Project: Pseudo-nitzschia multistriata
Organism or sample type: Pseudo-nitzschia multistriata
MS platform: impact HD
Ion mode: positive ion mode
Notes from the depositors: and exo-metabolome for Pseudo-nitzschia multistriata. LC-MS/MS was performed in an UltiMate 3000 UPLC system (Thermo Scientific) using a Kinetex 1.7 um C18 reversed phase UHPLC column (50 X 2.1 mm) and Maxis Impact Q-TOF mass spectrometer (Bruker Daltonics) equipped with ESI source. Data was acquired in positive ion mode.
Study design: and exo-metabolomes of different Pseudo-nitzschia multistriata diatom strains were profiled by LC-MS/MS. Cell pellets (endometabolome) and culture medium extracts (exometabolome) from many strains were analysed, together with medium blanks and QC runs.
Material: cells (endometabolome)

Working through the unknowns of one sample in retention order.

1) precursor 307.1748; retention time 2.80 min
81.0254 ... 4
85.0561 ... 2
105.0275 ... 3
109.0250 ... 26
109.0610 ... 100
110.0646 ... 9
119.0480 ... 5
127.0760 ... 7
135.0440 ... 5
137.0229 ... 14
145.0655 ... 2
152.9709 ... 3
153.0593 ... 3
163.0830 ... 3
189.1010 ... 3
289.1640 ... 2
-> Ranked ion formulas (unconfirmed): C13H24N4NaO3+ (score 0.10, explains 57%). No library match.

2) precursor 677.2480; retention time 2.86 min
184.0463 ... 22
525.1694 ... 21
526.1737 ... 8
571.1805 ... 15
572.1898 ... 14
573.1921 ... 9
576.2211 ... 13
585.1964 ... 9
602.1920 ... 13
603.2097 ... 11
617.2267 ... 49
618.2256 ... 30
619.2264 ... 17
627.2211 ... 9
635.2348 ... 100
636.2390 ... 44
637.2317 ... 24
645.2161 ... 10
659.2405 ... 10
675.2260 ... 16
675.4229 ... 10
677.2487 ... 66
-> Neutral losses: C2H2O to 635.2348, C2H4O2 to 617.2267. No confident formula. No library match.

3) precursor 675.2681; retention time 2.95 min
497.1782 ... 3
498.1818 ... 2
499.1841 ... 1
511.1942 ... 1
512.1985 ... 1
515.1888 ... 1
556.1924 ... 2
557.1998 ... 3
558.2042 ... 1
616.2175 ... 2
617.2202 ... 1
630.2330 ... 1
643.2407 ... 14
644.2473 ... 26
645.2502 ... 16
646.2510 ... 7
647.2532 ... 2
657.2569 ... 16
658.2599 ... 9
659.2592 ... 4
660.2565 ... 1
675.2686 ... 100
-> Neutral losses: H2O to 657.2569, CH4O to 643.2407. No confident formula. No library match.

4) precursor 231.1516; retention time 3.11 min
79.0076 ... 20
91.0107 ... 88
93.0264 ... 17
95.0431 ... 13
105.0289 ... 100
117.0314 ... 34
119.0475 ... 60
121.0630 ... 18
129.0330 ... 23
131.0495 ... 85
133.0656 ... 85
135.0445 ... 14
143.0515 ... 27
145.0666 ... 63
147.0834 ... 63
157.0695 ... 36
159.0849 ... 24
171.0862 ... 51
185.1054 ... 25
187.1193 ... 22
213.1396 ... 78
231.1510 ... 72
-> Neutral losses: H2O to 213.1396. No confident formula. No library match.

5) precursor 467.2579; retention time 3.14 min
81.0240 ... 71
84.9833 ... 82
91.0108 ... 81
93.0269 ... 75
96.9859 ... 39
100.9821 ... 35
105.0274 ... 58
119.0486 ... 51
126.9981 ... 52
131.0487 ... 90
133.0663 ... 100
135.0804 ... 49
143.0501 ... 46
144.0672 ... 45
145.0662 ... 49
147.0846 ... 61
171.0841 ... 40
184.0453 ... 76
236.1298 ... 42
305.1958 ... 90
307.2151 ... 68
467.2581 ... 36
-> Small ions: 135.0804 C9H11O+, 131.0487 C9H7O+. No confident formula. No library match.

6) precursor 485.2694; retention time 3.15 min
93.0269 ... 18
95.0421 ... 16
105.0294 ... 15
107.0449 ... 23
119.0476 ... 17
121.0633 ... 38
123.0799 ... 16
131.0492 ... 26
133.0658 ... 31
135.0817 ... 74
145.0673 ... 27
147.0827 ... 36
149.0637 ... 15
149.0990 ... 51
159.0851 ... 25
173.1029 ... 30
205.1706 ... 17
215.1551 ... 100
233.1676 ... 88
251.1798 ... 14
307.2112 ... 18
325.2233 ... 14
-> Small ions: 173.1029 C6H13N4O2+. No confident formula. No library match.

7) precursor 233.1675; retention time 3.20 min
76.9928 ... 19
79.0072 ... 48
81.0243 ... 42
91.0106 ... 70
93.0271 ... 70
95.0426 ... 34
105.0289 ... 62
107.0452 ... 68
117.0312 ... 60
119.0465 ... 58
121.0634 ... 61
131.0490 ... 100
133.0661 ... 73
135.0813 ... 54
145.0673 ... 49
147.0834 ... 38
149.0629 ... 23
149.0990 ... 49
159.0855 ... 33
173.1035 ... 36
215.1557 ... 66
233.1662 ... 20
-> Neutral losses: H2O to 215.1557. No confident formula. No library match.

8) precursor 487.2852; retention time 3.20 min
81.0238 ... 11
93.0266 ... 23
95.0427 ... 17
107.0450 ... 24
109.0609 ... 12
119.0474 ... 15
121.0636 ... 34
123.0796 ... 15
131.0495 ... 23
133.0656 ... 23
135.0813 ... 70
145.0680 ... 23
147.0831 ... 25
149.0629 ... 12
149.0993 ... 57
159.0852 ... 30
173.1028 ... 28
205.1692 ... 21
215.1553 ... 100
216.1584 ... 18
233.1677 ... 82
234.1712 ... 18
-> Small ions: 173.1028 C6H13N4O2+. No confident formula. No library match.
